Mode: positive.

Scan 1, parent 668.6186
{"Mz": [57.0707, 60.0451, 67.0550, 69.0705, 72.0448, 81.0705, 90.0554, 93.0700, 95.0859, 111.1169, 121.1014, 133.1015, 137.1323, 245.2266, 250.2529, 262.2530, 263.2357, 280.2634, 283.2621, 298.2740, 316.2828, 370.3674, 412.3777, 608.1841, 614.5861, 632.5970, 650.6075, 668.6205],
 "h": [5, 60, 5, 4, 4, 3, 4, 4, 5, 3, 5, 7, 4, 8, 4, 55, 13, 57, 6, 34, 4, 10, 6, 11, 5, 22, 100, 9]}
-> C41H82NO5+; most likely C41H81NO5 as [M+H]+. No structure assigned. Eluted at 7.9 min.
Annotated peaks: 668.6205 C41H82NO5+ precursor; 650.6075 C41H80NO4+ loss of H2O; 632.5970 C41H78NO3+ loss of 2 H2O; 614.5861 C41H76NO2+ loss of 3 H2O; 412.3777 C25H50NO3+; 370.3674 C23H48NO2+; 298.2740 C18H36NO2+; 283.2621 C18H35O2+; 280.2634 C18H34NO+; 262.2530 C18H32N+; 250.2529 C17H32N+; 245.2266 C18H29+; 133.1015 C10H13+; 121.1014 C9H13+; 95.0859 C7H11+; 93.0700 C7H9+; 90.0554 C3H8NO2+; 69.0705 C5H9+; 67.0550 C5H7+; 60.0451 C2H6NO+; 57.0707 C4H9+

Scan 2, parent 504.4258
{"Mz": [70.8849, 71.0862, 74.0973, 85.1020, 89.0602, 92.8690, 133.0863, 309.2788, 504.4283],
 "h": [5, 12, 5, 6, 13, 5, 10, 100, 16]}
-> Fragments with one fitting formula: 133.0863 C6H13O3+, 89.0602 C4H9O2+, 85.1020 C6H13+, 74.0973 C4H12N+, 71.0862 C5H11+. Ranked ion formulas (unconfirmed): C28H58NO6+ 0.31. Eluted at 8.3 min.

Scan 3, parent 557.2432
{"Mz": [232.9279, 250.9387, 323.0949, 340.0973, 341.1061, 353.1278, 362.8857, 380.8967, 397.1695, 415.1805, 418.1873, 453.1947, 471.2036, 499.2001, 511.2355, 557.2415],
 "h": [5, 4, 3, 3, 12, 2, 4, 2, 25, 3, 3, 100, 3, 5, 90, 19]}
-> Ranked ion formulas (unconfirmed): C27H41O10S+ 0.09. Eluted at 8.5 min.

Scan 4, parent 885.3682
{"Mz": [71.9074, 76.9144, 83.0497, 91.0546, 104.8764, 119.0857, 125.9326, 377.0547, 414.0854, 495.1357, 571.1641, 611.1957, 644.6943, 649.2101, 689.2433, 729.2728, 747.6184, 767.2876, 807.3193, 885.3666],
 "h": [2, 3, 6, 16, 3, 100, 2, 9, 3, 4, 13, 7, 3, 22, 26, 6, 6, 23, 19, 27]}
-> Tentatively CC(C)(c1ccccc1)c1ccc(OP2(=O)OCC3(CO2)COP(=O)(Oc2ccc(C(C)(C)c4ccccc4)cc2C(C)(C)c2ccccc2)OC3)c(C(C)(C)c2ccccc2)c1 (C53H58O8P2, [M+H]+). Eluted at 8.3 min.
Annotated peaks: 885.3666 C53H59O8P2+ precursor; 807.3193 C47H53O8P2+ loss of C6H6; 729.2728 C41H47O8P2+; 649.2101 C35H39O8P2+; 571.1641 C29H33O8P2+; 377.0547 C14H19O8P2+; 119.0857 C9H11+; 91.0546 C7H7+; 83.0497 C5H7O+
Possible structures for C53H58O8P2 [M+H]+ (probability): 69% CC(C)(c1ccccc1)c1ccc(OP2(=O)OCC3(CO2)COP(=O)(Oc2ccc(C(C)(C)c4ccccc4)cc2C(C)(C)c2ccccc2)OC3)c(C(C)(C)c2ccccc2)c1; 31% something else

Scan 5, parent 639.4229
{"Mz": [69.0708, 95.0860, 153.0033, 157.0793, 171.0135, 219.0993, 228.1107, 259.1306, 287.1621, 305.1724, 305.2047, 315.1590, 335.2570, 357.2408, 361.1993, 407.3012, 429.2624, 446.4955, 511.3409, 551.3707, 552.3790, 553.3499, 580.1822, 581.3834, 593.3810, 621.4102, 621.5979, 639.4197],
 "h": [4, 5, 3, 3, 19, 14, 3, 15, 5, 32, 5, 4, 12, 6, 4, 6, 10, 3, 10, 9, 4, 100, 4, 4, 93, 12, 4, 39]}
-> Mass differences fit C2H6O to 593.3810. Eluted at 8.3 min.

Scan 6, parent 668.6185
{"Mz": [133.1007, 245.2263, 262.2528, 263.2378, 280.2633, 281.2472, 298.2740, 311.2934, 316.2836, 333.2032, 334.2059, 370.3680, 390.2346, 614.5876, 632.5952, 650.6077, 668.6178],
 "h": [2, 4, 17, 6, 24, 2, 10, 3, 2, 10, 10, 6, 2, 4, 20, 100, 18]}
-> C41H82NO5+; most likely C41H81NO5 as [M+H]+. No structure assigned. Eluted at 8.4 min.
Annotated peaks: 668.6178 C41H82NO5+ precursor; 650.6077 C41H80NO4+ loss of H2O; 632.5952 C41H78NO3+ loss of 2 H2O; 614.5876 C41H76NO2+ loss of 3 H2O; 370.3680 C23H48NO2+; 298.2740 C18H36NO2+; 280.2633 C18H34NO+; 263.2378 C18H31O+; 262.2528 C18H32N+; 245.2263 C18H29+

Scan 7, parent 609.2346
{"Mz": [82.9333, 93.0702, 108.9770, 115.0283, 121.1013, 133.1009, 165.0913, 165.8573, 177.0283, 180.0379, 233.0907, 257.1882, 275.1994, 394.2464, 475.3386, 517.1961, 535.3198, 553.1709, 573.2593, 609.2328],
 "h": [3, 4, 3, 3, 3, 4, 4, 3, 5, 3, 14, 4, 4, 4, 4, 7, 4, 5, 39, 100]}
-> Mass differences fit HCl to 573.2593, C4H8 to 553.1709. Fragments with one fitting formula: 133.1009 C10H13+, 121.1013 C9H13+, 93.0702 C7H9+. Eluted at 8.0 min.

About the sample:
Source: Ulmus rubra
MS platform: Orbitrap Fusion
This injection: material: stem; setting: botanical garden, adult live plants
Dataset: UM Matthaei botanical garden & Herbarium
